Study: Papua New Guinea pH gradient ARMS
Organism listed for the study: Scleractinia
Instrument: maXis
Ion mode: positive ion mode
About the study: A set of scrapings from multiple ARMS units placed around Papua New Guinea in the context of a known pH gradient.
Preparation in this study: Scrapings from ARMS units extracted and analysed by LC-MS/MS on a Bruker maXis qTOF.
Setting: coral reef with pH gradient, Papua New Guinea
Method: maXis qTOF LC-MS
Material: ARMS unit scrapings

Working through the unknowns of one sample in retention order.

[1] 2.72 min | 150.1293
[89.052, 153] [106.061, 168] [116.936, 225] [117.054, 146] [120.081, 267][C8H10N+ (C2H6 lost)]
[134.098, 507][C9H12N+ (CH4 lost)] [135.103, 1000] [135.937, 181] [136.110, 285][C9H14N+ (CH2 lost)] [137.978, 151]
What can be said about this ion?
Tentative composition C10H16N+. Estimated probability 0.64.

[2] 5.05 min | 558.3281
[104.107, 215][C5H14NO+] [119.087, 176][C9H11+] [125.001, 268][C2H6O4P+] [184.071, 1000] [185.116, 190][C10H17O3+]
[260.124, 173] [333.103, 188] [461.314, 259][C23H46N2O5P+ (C4H3NO2 lost)] [522.306, 212][C27H45N3O5P+ (2 H2O lost)] [540.313, 434][C27H47N3O6P+ (H2O lost)]
What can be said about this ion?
Tentatively CCCCCCCCCCCCCCCC(=O)Nc1cc([N+](=O)[O-])ccc1OP(=O)(O)OCC[N+](C)(C)C or a related isomer (C27H49N3O7P, [M]+). Estimated probability 0.68.
Structure candidates for C27H49N3O7P [M]+, most likely first: CCCCCCCCCCCCCCCC(=O)Nc1cc([N+](=O)[O-])ccc1OP(=O)(O)OCC[N+](C)(C)C: 68%; something else: 32%

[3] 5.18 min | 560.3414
[104.106, 157][C5H14NO+] [166.060, 85] [184.072, 1000][C5H15NO4P+] [185.077, 252] [258.105, 106]
[382.026, 83] [500.225, 98] [542.308, 133] [557.303, 81] [560.336, 187][C28H51NO8P+ precursor]
Identity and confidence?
C28H51NO8P+; most likely C28H50NO8P as [M+H]+. No structure assigned. Likely class: Glycerophospholipids. A better scan would help confirm this. Estimated probability 0.90.

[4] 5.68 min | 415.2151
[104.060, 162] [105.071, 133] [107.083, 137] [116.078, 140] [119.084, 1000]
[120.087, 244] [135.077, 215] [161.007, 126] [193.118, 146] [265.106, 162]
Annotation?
Tentative composition C24H31O6+. Much of the strong signal is not assigned to this ion.

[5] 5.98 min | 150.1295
[105.058, 76] [106.066, 51][C7H8N+ (C3H8 lost)] [119.078, 54] [120.078, 254] [121.076, 47]
[132.931, 48] [134.095, 554][C9H12N+ (CH4 lost)] [135.103, 1000] [136.108, 144] [150.127, 179][C10H16N+ precursor]
Identity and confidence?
Tentative composition C10H16N+. A better scan would help confirm this. Estimated probability 0.62.

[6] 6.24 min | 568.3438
[104.106, 428][C5H14NO+] [146.976, 242] [158.976, 129] [242.284, 359][C16H36N+] [310.301, 131]
[328.124, 146][C13H24NNaO5P+] [343.189, 135] [364.190, 156][C16H31NO6P+] [509.266, 1000][C25H43NaO7P+ (C3H9N lost)] [510.269, 377]
Annotation?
Tentative composition C28H52NNaO7P+. A better scan would help confirm this. Estimated probability 0.71.

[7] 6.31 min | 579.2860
[109.100, 177] [198.990, 198][C4H7O7S+] [250.999, 211] [281.106, 180][C11H21O6S+] [315.202, 341]
[353.264, 1000] [354.262, 177] [393.250, 195][C19H37O8+ (C6H11NaO3S lost)] [464.234, 180] [485.204, 207]
What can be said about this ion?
Tentatively the lipid SQMG 16:0 (C25H48O11S, [M+Na]+). A better scan would help confirm this. Estimated probability 0.54.

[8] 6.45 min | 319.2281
[107.052, 110] [109.063, 126][C7H9O+] [115.052, 147] [122.070, 161] [145.064, 110][C10H9O+ (C10H22O2 lost)]
[151.113, 1000][C10H15O+ (C10H16O2 lost)] [152.113, 123] [169.056, 100] [179.148, 112] [185.134, 110][C14H17+ (C6H14O3 lost)]
Annotation?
Tentative composition C20H31O3+. Estimated probability 0.84.

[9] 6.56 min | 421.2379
[138.020, 223] [141.086, 131] [146.982, 1000][C2H5NaO4P+] [156.032, 189] [203.044, 211]
[221.056, 595] [321.145, 680][C12H27NaO6P+ (C6H12O lost)] [351.187, 292][C14H33NaO6P+ (C4H6O lost)] [352.192, 134] [421.237, 303]
Identity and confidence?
Tentatively Tri(butoxyethyl)phosphate, CCCCOCCOP(=O)(OCCOCCCC)OCCOCCCC (C18H39O7P, [M+Na]+). Estimated probability 0.57.
Structure candidates for C18H39O7P [M+Na]+, most likely first: Tri(butoxyethyl)phosphate, CCCCOCCOP(=O)(OCCOCCCC)OCCOCCCC: 57%; something else: 43%

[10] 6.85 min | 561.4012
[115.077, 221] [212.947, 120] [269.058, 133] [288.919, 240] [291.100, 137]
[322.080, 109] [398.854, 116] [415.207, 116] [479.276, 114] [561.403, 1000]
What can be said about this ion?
Tentative composition C27H59N2NaO6P+. This ion alone may not settle the call.

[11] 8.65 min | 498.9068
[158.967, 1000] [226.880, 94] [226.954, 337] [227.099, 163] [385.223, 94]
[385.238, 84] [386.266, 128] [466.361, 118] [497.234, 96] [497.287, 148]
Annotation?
Reads as inorganic or metal-containing ion. A better scan would help confirm this. Estimated probability 0.72.

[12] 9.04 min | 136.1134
[104.054, 153] [105.055, 104] [106.065, 271][C7H8N+ (C2H6 lost)] [118.060, 100] [119.069, 88]
[120.079, 330][C8H10N+ (CH4 lost)] [121.086, 1000] [122.090, 102] [132.085, 124] [136.111, 334][C9H14N+ precursor]
What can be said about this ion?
The ion is C9H14N+. Likely class: Pyridines and derivatives. A better scan would help confirm this. Estimated probability 0.98.

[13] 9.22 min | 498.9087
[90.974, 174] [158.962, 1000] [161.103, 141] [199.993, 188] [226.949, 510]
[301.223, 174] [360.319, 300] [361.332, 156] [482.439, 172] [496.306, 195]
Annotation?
Reads as inorganic or metal-containing ion. A better scan would help confirm this. Estimated probability 0.69.

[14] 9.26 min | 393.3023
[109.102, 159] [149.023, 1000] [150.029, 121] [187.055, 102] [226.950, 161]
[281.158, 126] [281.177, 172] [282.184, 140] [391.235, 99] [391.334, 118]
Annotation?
The ion is C22H42NaO4+. A better scan would help confirm this.

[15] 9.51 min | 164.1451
[107.071, 128] [120.077, 126] [123.099, 126] [130.055, 105] [132.076, 109]
[134.097, 506][C9H12N+ (C2H6 lost)] [135.104, 1000] [136.108, 157] [148.111, 211][C10H14N+ (CH4 lost)] [149.117, 234]
Which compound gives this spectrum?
Tentative composition C11H18N+. A better scan would help confirm this. Estimated probability 0.55.
